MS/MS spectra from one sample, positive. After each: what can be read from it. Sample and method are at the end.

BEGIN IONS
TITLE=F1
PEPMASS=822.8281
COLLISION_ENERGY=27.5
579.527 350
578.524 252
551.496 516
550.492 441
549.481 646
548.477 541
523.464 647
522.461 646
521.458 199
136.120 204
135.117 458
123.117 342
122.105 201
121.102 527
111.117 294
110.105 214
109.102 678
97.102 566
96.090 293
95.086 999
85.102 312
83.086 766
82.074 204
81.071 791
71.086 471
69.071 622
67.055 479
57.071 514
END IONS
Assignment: Fragments with one fitting formula: 111.117 C8H15+, 109.102 C8H13+, 97.102 C7H13+, 95.086 C7H11+, 85.102 C6H13+, 83.086 C6H11+, 81.071 C6H9+, 71.086 C5H11+, 69.071 C5H9+, 67.055 C5H7+. No confident formula. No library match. The spectrum may be mixed. It comes off at 19.6 min.

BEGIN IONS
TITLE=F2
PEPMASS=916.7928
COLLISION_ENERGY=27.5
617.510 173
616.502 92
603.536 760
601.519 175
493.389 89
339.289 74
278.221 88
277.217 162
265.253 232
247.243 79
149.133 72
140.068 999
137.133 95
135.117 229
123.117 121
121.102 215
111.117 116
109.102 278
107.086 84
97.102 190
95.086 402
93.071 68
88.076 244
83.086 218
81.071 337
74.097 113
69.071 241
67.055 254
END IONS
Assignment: Best ion formula, uncertain: C55H107NNaO7+. This ion alone may not settle the call. Confidence 0.72. It comes off at 19.6 min.
Assigned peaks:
- 601.519 C37H70NaO4+
- 339.289 C19H40NaO3+
- 277.217 C18H29O2+
- 265.253 C18H33O+
- 247.243 C18H31+
- 140.068 C5H11NNaO2+
- 111.117 C8H15+
- 109.102 C8H13+
- 107.086 C8H11+
- 97.102 C7H13+
- 95.086 C7H11+
- 93.071 C7H9+
- 88.076 C4H10NO+
- 83.086 C6H11+
- 81.071 C6H9+
- 74.097 C4H12N+
- 69.071 C5H9+
- 67.055 C5H7+

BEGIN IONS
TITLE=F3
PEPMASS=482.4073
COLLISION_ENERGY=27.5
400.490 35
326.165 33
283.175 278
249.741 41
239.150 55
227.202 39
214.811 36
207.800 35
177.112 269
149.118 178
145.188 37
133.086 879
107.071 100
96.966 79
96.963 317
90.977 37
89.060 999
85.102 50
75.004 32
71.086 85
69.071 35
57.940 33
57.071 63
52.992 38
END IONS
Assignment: C25H56NO7+; most likely C25H52O7 as [M+NH4]+. No structure assigned. Confidence 0.88. It comes off at 19.6 min.
Possible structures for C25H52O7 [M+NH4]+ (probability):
- CCCCCCCCCCCCCOCCOCCOCCOCCOCCOCCO 0.15
- CCCCCCCCCCCC(C)OCCOCCOCCOCCOCCOCCO (in silico) 0.06
- none of these 0.79
Assigned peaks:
- 239.150 C10H23O6+
- 107.071 C4H11O3+
- 85.102 C6H13+
- 71.086 C5H11+
- 57.071 C4H9+

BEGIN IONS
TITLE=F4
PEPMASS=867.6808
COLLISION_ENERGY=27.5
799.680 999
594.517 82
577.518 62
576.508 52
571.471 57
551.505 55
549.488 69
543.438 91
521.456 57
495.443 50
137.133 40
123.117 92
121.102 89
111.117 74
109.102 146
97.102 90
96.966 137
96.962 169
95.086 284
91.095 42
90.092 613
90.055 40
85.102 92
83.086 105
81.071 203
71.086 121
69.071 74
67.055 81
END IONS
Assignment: Fragments with one fitting formula: 111.117 C8H15+, 109.102 C8H13+, 97.102 C7H13+, 95.086 C7H11+, 90.092 C4H12NO+, 85.102 C6H13+, 83.086 C6H11+, 81.071 C6H9+, 71.086 C5H11+, 69.071 C5H9+, 67.055 C5H7+. No confident formula. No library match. It comes off at 19.6 min.

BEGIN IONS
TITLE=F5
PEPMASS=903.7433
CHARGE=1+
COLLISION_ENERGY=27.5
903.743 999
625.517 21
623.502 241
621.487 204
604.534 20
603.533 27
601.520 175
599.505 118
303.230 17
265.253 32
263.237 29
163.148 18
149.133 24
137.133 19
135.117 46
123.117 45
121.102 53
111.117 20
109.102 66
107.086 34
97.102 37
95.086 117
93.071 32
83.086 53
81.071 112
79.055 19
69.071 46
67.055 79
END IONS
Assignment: C57H100NaO6+; most likely C57H100O6 as [M+Na]+. No structure assigned. Class: Glycerolipids. Confidence 0.90. It comes off at 19.6 min.
Assigned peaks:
- 903.743 C57H100NaO6+ precursor
- 623.502 C39H68NaO4+
- 621.487 C39H66NaO4+
- 603.533 C37H72NaO4+
- 303.230 C18H32NaO2+
- 265.253 C18H33O+
- 263.237 C18H31O+
- 163.148 C12H19+
- 111.117 C8H15+
- 109.102 C8H13+
- 107.086 C8H11+
- 97.102 C7H13+
- 95.086 C7H11+
- 93.071 C7H9+
- 83.086 C6H11+
- 81.071 C6H9+
- 79.055 C6H7+
- 69.071 C5H9+
- 67.055 C5H7+

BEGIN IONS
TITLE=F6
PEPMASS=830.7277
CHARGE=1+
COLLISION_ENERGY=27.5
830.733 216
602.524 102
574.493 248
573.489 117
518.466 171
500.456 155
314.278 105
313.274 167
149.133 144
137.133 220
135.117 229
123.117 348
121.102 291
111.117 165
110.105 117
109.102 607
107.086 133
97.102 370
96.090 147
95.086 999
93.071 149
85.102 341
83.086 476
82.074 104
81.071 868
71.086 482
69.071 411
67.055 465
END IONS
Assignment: Fragments with one fitting formula: 111.117 C8H15+, 109.102 C8H13+, 107.086 C8H11+, 97.102 C7H13+, 95.086 C7H11+, 93.071 C7H9+, 85.102 C6H13+, 83.086 C6H11+, 81.071 C6H9+, 71.086 C5H11+, 69.071 C5H9+, 67.055 C5H7+. No confident formula. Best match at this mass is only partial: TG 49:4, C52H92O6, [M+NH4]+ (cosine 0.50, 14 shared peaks). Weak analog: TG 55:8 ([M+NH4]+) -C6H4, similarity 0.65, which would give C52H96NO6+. It comes off at 19.7 min.

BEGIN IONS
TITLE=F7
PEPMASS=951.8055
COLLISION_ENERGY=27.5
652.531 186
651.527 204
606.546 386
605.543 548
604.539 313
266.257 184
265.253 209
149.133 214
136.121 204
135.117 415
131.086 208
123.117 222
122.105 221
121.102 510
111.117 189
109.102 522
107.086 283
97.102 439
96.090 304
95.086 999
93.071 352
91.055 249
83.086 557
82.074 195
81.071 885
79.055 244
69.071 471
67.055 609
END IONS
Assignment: Fragments with one fitting formula: 131.086 C10H11+, 111.117 C8H15+, 109.102 C8H13+, 107.086 C8H11+, 97.102 C7H13+, 95.086 C7H11+, 93.071 C7H9+, 91.055 C7H7+, 83.086 C6H11+, 81.071 C6H9+, 79.055 C6H7+, 69.071 C5H9+, 67.055 C5H7+. Possible markers: 91.055 (benzyl or tropylium). No confident formula. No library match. It comes off at 19.7 min.

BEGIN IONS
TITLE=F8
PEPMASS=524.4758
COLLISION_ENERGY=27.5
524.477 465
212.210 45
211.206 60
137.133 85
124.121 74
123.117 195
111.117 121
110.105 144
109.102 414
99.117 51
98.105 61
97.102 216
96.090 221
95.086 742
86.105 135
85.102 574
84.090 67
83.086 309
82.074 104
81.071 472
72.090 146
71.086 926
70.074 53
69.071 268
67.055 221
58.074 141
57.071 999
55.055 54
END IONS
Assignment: Best ion formula, uncertain: C33H63O4+. It comes off at 19.7 min.

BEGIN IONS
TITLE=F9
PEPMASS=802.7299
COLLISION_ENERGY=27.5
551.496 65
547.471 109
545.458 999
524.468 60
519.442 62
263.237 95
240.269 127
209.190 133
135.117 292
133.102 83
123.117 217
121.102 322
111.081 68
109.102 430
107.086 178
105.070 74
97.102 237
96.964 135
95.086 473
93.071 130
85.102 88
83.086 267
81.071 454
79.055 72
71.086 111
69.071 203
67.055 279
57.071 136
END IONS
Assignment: Best ion formula, uncertain: C51H96NO5+. It comes off at 19.7 min.
Assigned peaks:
- 545.458 C35H61O4+
- 519.442 C33H59O4+
- 263.237 C18H31O+
- 240.269 C16H34N+
- 209.190 C14H25O+
- 133.102 C10H13+
- 111.081 C7H11O+
- 109.102 C8H13+
- 107.086 C8H11+
- 105.070 C8H9+
- 97.102 C7H13+
- 95.086 C7H11+
- 93.071 C7H9+
- 85.102 C6H13+
- 83.086 C6H11+
- 81.071 C6H9+
- 79.055 C6H7+
- 71.086 C5H11+
- 69.071 C5H9+
- 67.055 C5H7+
- 57.071 C4H9+

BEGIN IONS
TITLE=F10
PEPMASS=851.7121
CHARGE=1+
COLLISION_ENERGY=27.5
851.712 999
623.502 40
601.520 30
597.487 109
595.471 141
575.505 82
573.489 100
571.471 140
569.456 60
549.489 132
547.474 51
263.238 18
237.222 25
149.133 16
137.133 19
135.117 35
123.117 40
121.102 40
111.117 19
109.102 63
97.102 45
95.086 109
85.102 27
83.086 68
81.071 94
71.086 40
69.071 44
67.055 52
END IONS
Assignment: C53H96NaO6+; most likely C53H96O6 as [M+Na]+. No structure assigned. Class: Glycerolipids. Confidence 0.88. It comes off at 19.7 min.
Assigned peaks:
- 851.712 C53H96NaO6+ precursor
- 623.502 C39H68NaO4+
- 597.487 C37H66NaO4+
- 595.471 C37H64NaO4+
- 571.471 C35H64NaO4+
- 569.456 C35H62NaO4+
- 263.238 C18H31O+
- 237.222 C16H29O+
- 111.117 C8H15+
- 109.102 C8H13+
- 97.102 C7H13+
- 95.086 C7H11+
- 85.102 C6H13+
- 83.086 C6H11+
- 81.071 C6H9+
- 71.086 C5H11+
- 69.071 C5H9+
- 67.055 C5H7+

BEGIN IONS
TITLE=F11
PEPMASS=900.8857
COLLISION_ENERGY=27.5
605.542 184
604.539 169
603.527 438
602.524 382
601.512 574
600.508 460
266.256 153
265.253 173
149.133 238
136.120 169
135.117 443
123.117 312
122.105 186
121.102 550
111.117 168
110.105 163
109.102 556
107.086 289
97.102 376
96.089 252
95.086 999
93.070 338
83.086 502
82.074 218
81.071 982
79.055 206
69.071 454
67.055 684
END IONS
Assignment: Fragments with one fitting formula: 111.117 C8H15+, 109.102 C8H13+, 107.086 C8H11+, 97.102 C7H13+, 95.086 C7H11+, 93.070 C7H9+, 83.086 C6H11+, 81.071 C6H9+, 79.055 C6H7+, 69.071 C5H9+, 67.055 C5H7+. No confident formula. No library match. The spectrum may be mixed. It comes off at 19.7 min.

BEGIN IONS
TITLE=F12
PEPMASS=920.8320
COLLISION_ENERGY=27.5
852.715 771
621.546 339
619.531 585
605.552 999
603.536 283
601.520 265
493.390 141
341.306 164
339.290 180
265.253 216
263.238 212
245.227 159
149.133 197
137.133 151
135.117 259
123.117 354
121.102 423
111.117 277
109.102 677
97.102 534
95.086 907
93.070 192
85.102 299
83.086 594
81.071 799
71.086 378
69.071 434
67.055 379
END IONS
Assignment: Best ion formula, uncertain: C57H110NO7+. It comes off at 19.7 min.
Assigned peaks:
- 621.546 C39H73O5+
- 619.531 C39H71O5+
- 605.552 C39H73O4+
- 603.536 C39H71O4+
- 493.390 C30H53O5+
- 341.306 C21H41O3+
- 339.290 C21H39O3+
- 265.253 C18H33O+
- 263.238 C18H31O+
- 111.117 C8H15+
- 109.102 C8H13+
- 97.102 C7H13+
- 95.086 C7H11+
- 93.070 C7H9+
- 85.102 C6H13+
- 83.086 C6H11+
- 81.071 C6H9+
- 71.086 C5H11+
- 69.071 C5H9+
- 67.055 C5H7+

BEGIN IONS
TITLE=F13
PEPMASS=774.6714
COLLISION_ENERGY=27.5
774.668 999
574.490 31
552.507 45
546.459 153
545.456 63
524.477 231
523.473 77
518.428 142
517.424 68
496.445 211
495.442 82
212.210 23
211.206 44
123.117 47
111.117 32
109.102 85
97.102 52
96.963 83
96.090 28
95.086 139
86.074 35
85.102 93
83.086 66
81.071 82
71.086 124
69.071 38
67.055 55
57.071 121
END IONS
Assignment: Fragments with one fitting formula: 111.117 C8H15+, 109.102 C8H13+, 97.102 C7H13+, 95.086 C7H11+, 85.102 C6H13+, 83.086 C6H11+, 81.071 C6H9+, 71.086 C5H11+, 69.071 C5H9+, 67.055 C5H7+. No confident formula. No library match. It comes off at 19.7 min.

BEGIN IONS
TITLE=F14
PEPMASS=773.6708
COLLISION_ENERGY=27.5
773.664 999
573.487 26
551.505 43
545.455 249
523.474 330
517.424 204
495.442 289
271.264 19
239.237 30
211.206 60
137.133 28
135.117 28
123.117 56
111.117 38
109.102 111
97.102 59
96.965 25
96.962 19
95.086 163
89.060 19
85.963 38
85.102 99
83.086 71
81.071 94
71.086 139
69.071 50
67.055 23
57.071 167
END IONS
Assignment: Fragments with one fitting formula: 111.117 C8H15+, 109.102 C8H13+, 97.102 C7H13+, 95.086 C7H11+, 89.060 C4H9O2+, 85.102 C6H13+, 83.086 C6H11+, 81.071 C6H9+, 71.086 C5H11+, 69.071 C5H9+, 67.055 C5H7+. No confident formula. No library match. It comes off at 19.7 min.

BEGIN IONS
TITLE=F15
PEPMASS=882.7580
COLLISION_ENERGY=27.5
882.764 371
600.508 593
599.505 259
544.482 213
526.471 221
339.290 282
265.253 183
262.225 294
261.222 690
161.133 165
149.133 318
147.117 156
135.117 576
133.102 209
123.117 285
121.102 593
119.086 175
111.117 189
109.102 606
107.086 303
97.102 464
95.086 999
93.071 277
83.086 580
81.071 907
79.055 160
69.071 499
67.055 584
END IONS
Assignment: C56H100NO6+; most likely C56H96O6 as [M+NH4]+. No structure assigned. Class: Glycerolipids. Confidence 0.80. It comes off at 19.7 min.
Assigned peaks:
- 882.764 C56H100NO6+ precursor
- 599.505 C39H67O4+
- 339.290 C21H39O3+
- 265.253 C18H33O+
- 261.222 C18H29O+
- 161.133 C12H17+
- 147.117 C11H15+
- 133.102 C10H13+
- 119.086 C9H11+
- 111.117 C8H15+
- 109.102 C8H13+
- 107.086 C8H11+
- 97.102 C7H13+
- 95.086 C7H11+
- 93.071 C7H9+
- 83.086 C6H11+
- 81.071 C6H9+
- 79.055 C6H7+
- 69.071 C5H9+
- 67.055 C5H7+

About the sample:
Sample origin: Homo sapiens
MS platform: Thermo Q Exactive Orbitrap
Preparation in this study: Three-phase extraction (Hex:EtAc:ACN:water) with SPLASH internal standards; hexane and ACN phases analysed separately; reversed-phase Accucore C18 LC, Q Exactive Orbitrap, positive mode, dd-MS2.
Clinical group: healthy
Extract: hexane phase (neutral lipids)
Material: adipose tissue
This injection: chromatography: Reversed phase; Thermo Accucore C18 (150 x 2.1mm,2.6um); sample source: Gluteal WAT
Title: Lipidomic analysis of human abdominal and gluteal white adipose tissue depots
